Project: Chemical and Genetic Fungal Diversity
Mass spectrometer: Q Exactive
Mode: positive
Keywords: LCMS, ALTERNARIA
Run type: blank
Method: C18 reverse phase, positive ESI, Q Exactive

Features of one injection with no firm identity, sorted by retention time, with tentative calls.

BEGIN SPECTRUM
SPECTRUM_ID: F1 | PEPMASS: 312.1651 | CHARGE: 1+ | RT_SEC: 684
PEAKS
    57.0701 35
    73.0283 999 <C3H5O2+>
    89.0594 425 <C4H9O2+>
    91.0539 35
    133.0859 321 <C6H13O3+>
    151.0962 49 <C6H15O4+>
    177.1122 44 <C8H17O4+>
    239.1486 460 <C10H23O6+ loss of C2H3NO2>
    267.1432 49 <C11H23O7+ loss of CH3NO>
    312.1674 55 <C12H26NO8+ precursor>
END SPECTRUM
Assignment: Ion C12H26NO8+, likely [M+NH4]+ of C12H22O8; structure open.
Candidates for C12H22O8 [M+NH4]+, with the chance of each: O=COCCOCCOCCOCCOCCOC=O (in silico): 18% | other: 82%

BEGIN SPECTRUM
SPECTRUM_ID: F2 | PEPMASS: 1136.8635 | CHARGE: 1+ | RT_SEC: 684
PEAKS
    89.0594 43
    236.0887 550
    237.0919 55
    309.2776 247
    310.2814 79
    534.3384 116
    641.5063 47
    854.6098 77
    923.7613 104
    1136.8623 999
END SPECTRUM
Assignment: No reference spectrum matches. Formula: undetermined. Low-mass fragments fit 89.0594 C4H9O2+.

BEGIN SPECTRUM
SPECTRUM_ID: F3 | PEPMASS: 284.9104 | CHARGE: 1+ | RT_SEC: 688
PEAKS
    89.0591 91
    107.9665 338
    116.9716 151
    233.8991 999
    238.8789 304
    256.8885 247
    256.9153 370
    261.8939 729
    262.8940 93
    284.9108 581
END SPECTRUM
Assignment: Likely inorganic or metal-containing ion.

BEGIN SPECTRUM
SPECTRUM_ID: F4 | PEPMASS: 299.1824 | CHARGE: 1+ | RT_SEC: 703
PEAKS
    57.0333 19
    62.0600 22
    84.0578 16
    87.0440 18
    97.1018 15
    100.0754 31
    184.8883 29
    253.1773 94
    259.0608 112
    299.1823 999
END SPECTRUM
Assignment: Tentative composition C14H28NaO5+. This ion alone may not settle the call.

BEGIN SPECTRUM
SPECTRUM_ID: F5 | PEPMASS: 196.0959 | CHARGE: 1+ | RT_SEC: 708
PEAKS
    89.0594 252 <C4H9O2+>
    133.0855 74
    138.1023 73
    140.0340 144 <C6H6NO3+ loss of C4H8>
    154.1222 73
    155.0924 84
    178.0852 125 <C10H12NO2+ loss of H2O>
    179.0922 86
    179.1286 72
    196.0962 999 <C10H14NO3+ precursor>
END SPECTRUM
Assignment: Tentative composition C10H14NO3+.

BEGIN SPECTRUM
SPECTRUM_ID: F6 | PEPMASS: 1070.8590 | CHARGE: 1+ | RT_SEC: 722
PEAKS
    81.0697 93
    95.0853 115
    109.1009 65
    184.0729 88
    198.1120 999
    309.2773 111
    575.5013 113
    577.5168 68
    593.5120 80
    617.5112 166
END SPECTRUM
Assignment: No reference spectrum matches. Formula: undetermined. Low-mass fragments fit 109.1009 C8H13+, 95.0853 C7H11+, 81.0697 C6H9+.

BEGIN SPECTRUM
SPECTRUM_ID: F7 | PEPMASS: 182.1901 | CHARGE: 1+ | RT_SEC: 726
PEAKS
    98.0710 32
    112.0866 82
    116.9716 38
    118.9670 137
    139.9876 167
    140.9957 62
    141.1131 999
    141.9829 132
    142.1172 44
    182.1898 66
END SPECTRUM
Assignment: Tentative composition C12H24N+. Much of the strong signal is not assigned to this ion.

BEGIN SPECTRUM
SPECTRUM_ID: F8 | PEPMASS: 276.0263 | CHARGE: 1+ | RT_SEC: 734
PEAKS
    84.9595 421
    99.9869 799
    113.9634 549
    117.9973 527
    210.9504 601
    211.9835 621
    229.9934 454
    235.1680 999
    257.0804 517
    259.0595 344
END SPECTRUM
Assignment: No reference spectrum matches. Formula: undetermined.

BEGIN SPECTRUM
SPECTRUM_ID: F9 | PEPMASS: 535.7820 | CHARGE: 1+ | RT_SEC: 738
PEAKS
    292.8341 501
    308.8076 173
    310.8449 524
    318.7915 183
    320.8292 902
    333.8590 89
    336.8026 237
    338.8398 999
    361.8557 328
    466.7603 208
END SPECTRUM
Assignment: Likely inorganic or metal-containing ion.

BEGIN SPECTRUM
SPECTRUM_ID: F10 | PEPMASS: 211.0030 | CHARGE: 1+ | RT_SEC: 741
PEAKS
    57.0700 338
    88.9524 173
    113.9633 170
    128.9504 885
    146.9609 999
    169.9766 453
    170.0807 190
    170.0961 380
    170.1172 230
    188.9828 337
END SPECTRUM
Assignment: Reads as iron adduct ion (FeC6H9N3O2+). This scan alone may not settle the call.

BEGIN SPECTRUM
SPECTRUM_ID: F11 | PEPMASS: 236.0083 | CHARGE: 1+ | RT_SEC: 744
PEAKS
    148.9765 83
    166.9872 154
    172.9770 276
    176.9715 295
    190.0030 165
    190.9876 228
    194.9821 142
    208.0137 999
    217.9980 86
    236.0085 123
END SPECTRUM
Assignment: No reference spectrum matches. Ranked ion formulas (unconfirmed): C3H12NO7P2+ (score 0.29, explains 47%). Mass differences fit CO to 208.0137, CH3NO to 190.9876, CH2O2 to 190.0030.

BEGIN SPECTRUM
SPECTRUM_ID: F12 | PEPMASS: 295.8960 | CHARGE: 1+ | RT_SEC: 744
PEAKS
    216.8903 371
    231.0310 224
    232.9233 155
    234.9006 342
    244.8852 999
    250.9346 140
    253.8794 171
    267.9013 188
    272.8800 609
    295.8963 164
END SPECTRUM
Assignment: Likely inorganic or metal-containing ion.

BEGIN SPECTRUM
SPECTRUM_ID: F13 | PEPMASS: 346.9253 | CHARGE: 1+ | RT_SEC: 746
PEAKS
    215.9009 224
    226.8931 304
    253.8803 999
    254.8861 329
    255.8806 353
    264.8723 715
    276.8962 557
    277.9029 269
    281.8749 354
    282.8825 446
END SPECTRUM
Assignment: Likely inorganic or metal-containing ion.

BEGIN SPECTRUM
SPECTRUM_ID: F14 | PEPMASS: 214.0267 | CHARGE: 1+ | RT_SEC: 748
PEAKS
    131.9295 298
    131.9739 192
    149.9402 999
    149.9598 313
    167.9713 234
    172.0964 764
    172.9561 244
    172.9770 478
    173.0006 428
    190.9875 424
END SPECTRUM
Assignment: Likely inorganic or metal-containing ion.
